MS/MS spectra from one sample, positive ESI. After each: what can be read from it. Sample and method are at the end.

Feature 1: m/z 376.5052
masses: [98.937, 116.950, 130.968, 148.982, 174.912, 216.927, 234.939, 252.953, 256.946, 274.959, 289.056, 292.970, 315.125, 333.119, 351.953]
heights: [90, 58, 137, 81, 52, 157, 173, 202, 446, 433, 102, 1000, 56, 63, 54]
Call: Reads as inorganic or metal-containing ion. Retention time: 0.2 min.

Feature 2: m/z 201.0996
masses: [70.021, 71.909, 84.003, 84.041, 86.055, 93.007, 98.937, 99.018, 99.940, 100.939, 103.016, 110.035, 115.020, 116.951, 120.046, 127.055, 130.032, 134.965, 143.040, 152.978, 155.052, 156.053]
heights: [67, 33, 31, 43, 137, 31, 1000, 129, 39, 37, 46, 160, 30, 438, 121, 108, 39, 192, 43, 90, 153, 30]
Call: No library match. No confident formula. Neutral losses: C3H9NO2 to 110.035. Retention time: 1.0 min.

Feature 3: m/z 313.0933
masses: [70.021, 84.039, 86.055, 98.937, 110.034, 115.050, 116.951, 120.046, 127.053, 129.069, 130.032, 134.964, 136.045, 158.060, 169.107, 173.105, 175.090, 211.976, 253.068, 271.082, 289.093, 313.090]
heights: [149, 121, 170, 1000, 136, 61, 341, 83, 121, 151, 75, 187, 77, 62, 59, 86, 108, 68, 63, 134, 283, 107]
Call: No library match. No confident formula. Neutral losses: C2H2O to 271.082. Low-mass fragments fit 129.069 C10H9+, 115.050 C4H7N2O2+, 110.034 C4H4N3O+. Retention time: 1.5 min.

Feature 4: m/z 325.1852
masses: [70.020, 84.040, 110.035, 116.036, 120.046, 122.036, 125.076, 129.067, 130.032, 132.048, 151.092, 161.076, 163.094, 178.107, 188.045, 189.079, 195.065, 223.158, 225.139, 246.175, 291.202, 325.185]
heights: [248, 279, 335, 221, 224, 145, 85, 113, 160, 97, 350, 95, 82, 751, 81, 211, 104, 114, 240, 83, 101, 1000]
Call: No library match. No confident formula. Low-mass fragments fit 110.035 C4H4N3O+. Retention time: 3.5 min.

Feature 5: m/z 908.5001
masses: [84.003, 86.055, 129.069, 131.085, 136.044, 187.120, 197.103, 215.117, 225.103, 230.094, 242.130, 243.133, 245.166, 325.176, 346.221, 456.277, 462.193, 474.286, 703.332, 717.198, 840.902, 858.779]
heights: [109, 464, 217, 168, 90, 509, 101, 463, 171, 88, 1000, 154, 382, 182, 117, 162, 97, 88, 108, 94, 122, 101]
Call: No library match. No confident formula. Low-mass fragments fit 131.085 C10H11+, 129.069 C10H9+. Retention time: 4.2 min.

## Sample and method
Species: Paenibacillus
Acquired on: impact HD
Treatment: coffee extract
Medium: BHI
Material: bacterial culture extract
Time: 96 h
Dataset: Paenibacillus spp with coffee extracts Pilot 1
Tags: Paenibacillus, Coffee
Repository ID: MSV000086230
